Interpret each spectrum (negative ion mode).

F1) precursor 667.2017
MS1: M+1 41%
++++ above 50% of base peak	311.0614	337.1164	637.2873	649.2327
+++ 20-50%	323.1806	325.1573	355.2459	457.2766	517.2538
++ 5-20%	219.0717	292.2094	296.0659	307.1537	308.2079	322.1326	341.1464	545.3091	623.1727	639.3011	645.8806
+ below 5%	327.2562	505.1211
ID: Best ion formula, uncertain: C34H35O14-. A better scan would help confirm this. Eluted at 54.4 min. Collision energy 35.

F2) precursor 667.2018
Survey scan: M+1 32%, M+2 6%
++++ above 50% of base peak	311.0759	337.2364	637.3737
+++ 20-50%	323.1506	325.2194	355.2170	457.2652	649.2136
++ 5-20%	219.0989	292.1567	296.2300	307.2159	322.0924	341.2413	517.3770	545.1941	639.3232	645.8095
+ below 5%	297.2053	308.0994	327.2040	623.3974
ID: Best ion formula, uncertain: C34H35O14-. A better scan would help confirm this. Some main peaks are unassigned, so the spectrum may be mixed. Eluted at 54.4 min. Collision energy 35.

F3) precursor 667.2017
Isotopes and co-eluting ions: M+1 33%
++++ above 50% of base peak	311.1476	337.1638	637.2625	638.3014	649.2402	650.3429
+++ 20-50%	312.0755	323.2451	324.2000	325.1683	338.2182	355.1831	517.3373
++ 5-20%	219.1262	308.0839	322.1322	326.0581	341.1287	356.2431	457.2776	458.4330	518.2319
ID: Best ion formula, uncertain: C34H35O14-. A better scan would help confirm this. Some main peaks are unassigned, so the spectrum may be mixed. Eluted at 54.4 min. Collision energy 35.

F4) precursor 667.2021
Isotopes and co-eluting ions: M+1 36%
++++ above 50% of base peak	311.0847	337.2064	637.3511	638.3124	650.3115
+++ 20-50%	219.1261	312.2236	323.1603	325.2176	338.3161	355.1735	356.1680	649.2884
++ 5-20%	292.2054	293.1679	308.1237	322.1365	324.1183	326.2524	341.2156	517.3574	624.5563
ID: Best ion formula, uncertain: C34H35O14-. A better scan would help confirm this. Some main peaks are unassigned, so the spectrum may be mixed. Eluted at 54.5 min. Collision energy 35.

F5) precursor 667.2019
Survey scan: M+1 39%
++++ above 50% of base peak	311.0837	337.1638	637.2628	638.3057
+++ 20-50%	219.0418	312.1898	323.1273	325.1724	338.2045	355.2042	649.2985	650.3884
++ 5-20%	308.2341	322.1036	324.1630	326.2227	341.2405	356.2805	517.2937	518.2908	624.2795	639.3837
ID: Best ion formula, uncertain: C34H35O14-. A better scan would help confirm this. Eluted at 54.5 min. Collision energy 35.

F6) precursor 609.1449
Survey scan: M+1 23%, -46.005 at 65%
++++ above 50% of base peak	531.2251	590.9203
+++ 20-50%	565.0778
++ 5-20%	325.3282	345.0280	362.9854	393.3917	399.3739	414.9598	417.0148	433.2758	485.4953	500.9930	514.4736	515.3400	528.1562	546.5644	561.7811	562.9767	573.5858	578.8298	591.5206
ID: Best ion formula, uncertain: C27H29O16-. Some main peaks are unassigned, so the spectrum may be mixed. Eluted at 54.9 min. Collision energy 35.

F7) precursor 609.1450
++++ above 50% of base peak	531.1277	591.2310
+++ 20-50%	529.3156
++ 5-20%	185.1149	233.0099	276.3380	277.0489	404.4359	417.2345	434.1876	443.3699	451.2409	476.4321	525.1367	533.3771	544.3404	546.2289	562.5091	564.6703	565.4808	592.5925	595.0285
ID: Best ion formula, uncertain: C27H29O16-. A better scan would help confirm this. Some main peaks are unassigned, so the spectrum may be mixed. The spectrum may be mixed. Eluted at 54.9 min. Collision energy 35.

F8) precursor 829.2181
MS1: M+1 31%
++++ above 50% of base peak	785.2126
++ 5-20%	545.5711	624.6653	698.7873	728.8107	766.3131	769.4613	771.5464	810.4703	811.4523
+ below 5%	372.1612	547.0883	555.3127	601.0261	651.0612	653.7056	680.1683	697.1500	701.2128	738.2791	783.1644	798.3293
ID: Best ion formula, uncertain: C39H41O20-. A better scan would help confirm this. Some main peaks are unassigned, so the spectrum may be mixed. Eluted at 55.4 min. Collision energy 35.

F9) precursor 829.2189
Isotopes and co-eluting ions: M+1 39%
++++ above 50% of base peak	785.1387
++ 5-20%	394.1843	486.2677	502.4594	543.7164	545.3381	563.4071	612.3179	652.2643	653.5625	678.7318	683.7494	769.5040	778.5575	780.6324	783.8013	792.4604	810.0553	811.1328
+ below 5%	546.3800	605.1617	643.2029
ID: Best ion formula, uncertain: C39H41O20-. Some main peaks are unassigned, so the spectrum may be mixed. Eluted at 55.5 min. Collision energy 35.

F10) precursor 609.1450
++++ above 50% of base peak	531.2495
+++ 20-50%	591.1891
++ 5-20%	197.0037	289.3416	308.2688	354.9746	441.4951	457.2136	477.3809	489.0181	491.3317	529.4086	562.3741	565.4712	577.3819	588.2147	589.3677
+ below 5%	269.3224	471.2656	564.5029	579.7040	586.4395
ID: Composition C27H29O16-; not identified further. Some main peaks are unassigned, so the spectrum may be mixed. The spectrum may be mixed. Eluted at 55.5 min. Collision energy 35.

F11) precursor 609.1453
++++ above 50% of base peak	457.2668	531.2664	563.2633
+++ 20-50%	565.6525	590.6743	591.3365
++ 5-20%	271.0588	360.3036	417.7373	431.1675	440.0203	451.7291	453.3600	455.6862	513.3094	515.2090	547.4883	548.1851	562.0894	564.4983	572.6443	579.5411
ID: Best ion formula, uncertain: C27H29O16-. Some main peaks are unassigned, so the spectrum may be mixed. The spectrum may be mixed. Eluted at 55.6 min. Collision energy 35.

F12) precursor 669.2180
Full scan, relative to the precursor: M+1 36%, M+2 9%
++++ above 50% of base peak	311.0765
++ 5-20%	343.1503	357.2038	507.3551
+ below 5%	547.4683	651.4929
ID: Candidate ion formulas, none certain: C38H39O7P2- (66% of fragment height). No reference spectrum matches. Eluted at 55.6 min. Collision energy 35.

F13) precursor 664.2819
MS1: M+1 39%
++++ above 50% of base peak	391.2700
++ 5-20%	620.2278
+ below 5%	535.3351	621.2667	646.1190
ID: Candidate ion formulas, none certain: C29H46NO16- (63% of fragment height). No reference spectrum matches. Eluted at 55.8 min. Collision energy 35.

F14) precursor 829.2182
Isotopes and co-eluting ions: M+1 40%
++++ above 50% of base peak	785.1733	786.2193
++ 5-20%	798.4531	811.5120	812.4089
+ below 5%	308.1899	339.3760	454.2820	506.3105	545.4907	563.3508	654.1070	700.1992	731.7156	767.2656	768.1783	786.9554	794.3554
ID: Best ion formula, uncertain: C39H41O20-. A better scan would help confirm this. Some main peaks are unassigned, so the spectrum may be mixed. Eluted at 55.9 min. Collision energy 35.

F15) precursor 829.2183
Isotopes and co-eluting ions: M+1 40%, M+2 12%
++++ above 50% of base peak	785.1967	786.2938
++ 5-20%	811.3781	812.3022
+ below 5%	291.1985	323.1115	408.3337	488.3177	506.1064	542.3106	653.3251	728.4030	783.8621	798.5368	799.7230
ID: Best ion formula, uncertain: C39H41O20-. Eluted at 55.9 min. Collision energy 35.

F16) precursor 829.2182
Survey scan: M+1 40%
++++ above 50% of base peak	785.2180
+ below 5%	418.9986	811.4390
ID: Best ion formula, uncertain: C39H41O20-. A better scan would help confirm this. Eluted at 56.0 min. Collision energy 35.

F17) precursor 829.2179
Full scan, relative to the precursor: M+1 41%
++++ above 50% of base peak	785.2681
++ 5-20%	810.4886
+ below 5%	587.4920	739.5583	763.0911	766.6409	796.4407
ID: Best ion formula, uncertain: C39H41O20-. A better scan would help confirm this. Some main peaks are unassigned, so the spectrum may be mixed. Eluted at 56.0 min. Collision energy 35.

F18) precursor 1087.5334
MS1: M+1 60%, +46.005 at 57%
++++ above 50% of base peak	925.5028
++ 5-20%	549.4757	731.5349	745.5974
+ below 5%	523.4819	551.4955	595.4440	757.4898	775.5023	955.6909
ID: Best ion formula, uncertain: C53H83O23-. Eluted at 56.0 min. Collision energy 35.
Structure candidates for C53H84O23 [M-H]-, most likely first: Stipuleanoside r2, CC1(C)CCC2(C(=O)OC3OC(CO)C(O)C(O)C3O)CCC3(C)C(=CCC4C5(C)CCC(OC6OC(C(=O)O)C(OC7OC(CO)C(O)C7O)C(OC7OC(CO)C(O)C(O)C7O)C6O)C(C)(C)C5CCC43C)C2C1 0.12 | Kalopanax-Saponin F, CC1(C)CCC2(C(=O)OC3OC(CO)C(O)C(O)C3O)CCC3(C)C(=CCC4C5(C)CCC(OC6OC(C(=O)O)C(O)C(OC7OC(CO)C(O)C(O)C7O)C6OC6OCC(O)C(O)C6O)C(C)(C)C5CCC43C)C2C1 0.05 | Tarasaponin IV, CC1(C)CCC2(C(=O)OC3OC(CO)C(O)C(O)C3O)CCC3(C)C(=CCC4C5(C)CCC(OC6OC(C(=O)O)C(OC7OC(CO)C(O)C7O)C(O)C6OC6OC(CO)C(O)C(O)C6O)C(C)(C)C5CCC43C)C2C1 0.04 | none of these 0.79

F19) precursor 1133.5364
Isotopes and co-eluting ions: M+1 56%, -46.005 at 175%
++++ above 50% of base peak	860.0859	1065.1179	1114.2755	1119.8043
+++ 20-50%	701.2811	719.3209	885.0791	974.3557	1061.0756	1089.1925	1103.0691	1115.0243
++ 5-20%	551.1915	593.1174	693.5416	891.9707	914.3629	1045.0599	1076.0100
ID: Best ion formula, uncertain: C54H85O25-. A better scan would help confirm this. Some main peaks are unassigned, so the spectrum may be mixed. Eluted at 56.1 min. Collision energy 35.

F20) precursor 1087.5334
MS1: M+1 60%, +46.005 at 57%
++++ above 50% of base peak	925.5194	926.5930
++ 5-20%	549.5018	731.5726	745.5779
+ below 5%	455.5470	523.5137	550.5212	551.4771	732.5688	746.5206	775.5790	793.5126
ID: Best ion formula, uncertain: C53H83O23-. Another ion of the same compound would help confirm this. Eluted at 56.1 min. Collision energy 35.

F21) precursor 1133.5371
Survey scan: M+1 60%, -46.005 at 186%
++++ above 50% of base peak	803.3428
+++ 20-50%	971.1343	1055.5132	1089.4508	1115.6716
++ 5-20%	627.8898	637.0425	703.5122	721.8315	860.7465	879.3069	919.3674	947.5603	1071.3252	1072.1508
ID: Best ion formula, uncertain: C54H85O25-. A better scan would help confirm this. Eluted at 56.1 min. Collision energy 35.

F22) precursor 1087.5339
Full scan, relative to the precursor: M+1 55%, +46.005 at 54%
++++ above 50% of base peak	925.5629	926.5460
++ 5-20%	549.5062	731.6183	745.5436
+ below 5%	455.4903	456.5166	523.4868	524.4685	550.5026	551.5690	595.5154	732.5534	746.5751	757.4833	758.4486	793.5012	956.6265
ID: Best ion formula, uncertain: C53H83O23-. Another ion of the same compound would help confirm this. Some main peaks are unassigned, so the spectrum may be mixed. Eluted at 56.1 min. Collision energy 35.

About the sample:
Listed for the study as a whole: Petroselinum crispum, blank sample
Acquired on: LTQ-FT (Thermo Fisher Scientific)
Run details: organism: Petroselinum crispum; cultivar: Paramount; tissue: root; treatment: cultivation shelf grown, 34S labeled
Dataset: LC-MS analysis of parsley
Accession: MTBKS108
